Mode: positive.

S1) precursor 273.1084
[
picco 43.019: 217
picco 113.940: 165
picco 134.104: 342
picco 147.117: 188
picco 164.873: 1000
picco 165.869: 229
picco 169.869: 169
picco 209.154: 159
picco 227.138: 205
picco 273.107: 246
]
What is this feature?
Fragments with one fitting formula: 147.117 C11H15+, 43.019 C2H3O+.

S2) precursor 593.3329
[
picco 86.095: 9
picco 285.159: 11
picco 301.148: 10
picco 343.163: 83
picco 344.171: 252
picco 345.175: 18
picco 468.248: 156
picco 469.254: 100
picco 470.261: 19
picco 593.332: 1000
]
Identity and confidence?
Ion C33H45N4O6+, likely [M+H]+ of C33H44N4O6; structure open. Likely class: Tetrapyrroles and derivatives. Confidence 0.74.
Candidates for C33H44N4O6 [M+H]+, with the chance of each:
- CCC1=C(C)C(Cc2[nH]c(C=C3N=C(CC4NC(=O)C(C)C4CC)C(C)=C3CCC(=O)O)c(CCC(=O)O)c2C)NC1=O (in silico): 0.19
- other: 0.81
Assigned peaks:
- 593.332 = precursor
- 470.261 = C26H36N3O5+ loss of C7H9NO
- 469.254 = C28H37O6+ loss of C5H8N4
- 301.148 = C12H21N4O5+
- 285.159 = C17H21N2O2+

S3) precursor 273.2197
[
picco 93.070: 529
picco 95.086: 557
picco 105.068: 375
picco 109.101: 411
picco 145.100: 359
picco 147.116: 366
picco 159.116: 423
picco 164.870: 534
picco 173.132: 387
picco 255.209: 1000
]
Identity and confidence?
Ion C19H29O+, likely [M+H]+ of C19H28O; structure open. Likely class: Steroids and steroid derivatives. Confidence 0.84.
Candidates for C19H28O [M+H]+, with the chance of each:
- 5a-Androst-3-en-17-one, CC12CCC3C(CCC4C=CCCC43C)C1CCC2=O: 0.14
- 11-methylpentacyclo[8.8.0.02,7.05,7.011,16]octadecan-14-one, CC12CCC(=O)CC1CCC1C2CCC23CC2CCC13: 0.10
- CC12CCC3C(CCC4CC=CCC43C)C1CC(=O)C2 (in silico): 0.03
- other: 0.73
Assigned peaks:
- 255.209 = C19H27+ loss of H2O
- 173.132 = C13H17+ loss of C6H12O
- 159.116 = C12H15+ loss of C7H14O
- 147.116 = C11H15+ loss of C8H14O
- 145.100 = C11H13+ loss of C8H16O
- 109.101 = C8H13+ loss of C11H16O
- 105.068 = C8H9+ loss of C11H20O
- 95.086 = C7H11+ loss of C12H18O
- 93.070 = C7H9+ loss of C12H20O

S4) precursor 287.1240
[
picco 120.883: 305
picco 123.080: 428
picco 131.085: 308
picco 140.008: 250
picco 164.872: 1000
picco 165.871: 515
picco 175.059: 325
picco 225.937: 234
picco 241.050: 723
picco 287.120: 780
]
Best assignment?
Unknown.

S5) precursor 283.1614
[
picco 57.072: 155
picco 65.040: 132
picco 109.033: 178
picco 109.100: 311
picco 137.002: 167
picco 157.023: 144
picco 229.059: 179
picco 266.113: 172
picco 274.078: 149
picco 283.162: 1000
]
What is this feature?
Fragments with one fitting formula: 65.040 C5H5+.

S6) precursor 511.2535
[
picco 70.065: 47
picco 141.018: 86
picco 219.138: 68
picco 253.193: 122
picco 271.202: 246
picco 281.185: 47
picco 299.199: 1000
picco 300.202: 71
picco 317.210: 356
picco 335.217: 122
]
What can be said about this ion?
Ion C26H39O10+, likely [M+H]+ of C26H38O10; structure open. Confidence 0.74.
Assigned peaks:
- 317.210 = C20H29O3+ loss of C6H10O7
- 299.199 = C20H27O2+
- 253.193 = C19H25+
- 219.138 = C14H19O2+
- 141.018 = C6H5O4+

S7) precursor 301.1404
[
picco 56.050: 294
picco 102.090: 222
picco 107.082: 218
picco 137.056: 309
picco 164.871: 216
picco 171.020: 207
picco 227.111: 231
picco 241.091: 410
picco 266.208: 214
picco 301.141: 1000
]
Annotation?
Fragments with one fitting formula: 56.050 C3H6N+.

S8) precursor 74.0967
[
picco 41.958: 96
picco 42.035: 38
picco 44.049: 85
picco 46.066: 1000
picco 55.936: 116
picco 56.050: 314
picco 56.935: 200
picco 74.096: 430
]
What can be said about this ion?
The ion is C4H12N+. Likely class: Organonitrogen compounds. Confidence 1.00.
Assigned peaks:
- 74.096 = precursor
- 46.066 = C2H8N+ loss of C2H4
- 44.049 = C2H6N+ loss of C2H6

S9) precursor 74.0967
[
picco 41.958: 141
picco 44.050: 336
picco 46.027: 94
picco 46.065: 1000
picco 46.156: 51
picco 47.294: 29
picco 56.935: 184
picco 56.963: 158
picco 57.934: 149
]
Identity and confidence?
The ion is C4H12N+. May be an in-source fragment. Confidence 0.98.
Assigned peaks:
- 46.065 = C2H8N+ loss of C2H4
- 44.050 = C2H6N+ loss of C2H6

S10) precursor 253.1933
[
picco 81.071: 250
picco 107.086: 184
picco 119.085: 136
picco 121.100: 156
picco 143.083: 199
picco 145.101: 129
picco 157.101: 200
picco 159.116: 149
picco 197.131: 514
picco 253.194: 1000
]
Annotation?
Precursor loses C4H8 to 197.131. Fragments with one fitting formula: 159.116 C12H15+, 145.101 C11H13+, 119.085 C9H11+, 107.086 C8H11+, 81.071 C6H9+. Candidate ion formulas, none certain: C19H25+ (82% of fragment height).

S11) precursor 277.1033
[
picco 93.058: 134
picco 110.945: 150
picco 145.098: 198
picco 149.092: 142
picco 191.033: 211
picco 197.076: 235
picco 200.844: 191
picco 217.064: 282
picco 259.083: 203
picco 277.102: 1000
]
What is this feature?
Unknown.

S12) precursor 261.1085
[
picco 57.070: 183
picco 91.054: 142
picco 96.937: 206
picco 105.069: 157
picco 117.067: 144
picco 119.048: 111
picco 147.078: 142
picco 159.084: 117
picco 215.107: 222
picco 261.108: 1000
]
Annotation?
Fragments with one fitting formula: 91.054 C7H7+, 57.070 C4H9+. Commonly read as 91.054 (benzyl or tropylium), though other structures fit.

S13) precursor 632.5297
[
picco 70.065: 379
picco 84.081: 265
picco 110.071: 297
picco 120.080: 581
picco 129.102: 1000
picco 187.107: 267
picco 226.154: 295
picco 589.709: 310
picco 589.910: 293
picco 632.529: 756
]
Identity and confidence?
Fragments with one fitting formula: 84.081 C5H10N+, 70.065 C4H8N+. Commonly read as 84.081 (lysine or pipecolate immonium), 70.065 (proline immonium), though other structures fit.

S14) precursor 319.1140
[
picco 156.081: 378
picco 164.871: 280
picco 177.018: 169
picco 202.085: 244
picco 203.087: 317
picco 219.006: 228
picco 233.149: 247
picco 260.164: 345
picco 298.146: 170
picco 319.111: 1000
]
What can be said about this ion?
Fragments with one fitting formula: 156.081 C11H10N+.

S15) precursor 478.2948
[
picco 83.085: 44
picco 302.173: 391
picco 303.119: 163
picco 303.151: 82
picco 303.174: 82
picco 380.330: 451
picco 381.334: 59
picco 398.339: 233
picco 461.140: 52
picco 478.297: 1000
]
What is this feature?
Precursor loses SO3 to 398.339. Fragments with one fitting formula: 83.085 C6H11+.

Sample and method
Sample origin: Homo sapiens
MS platform: 6545 Q-TOF LC/MS
Study: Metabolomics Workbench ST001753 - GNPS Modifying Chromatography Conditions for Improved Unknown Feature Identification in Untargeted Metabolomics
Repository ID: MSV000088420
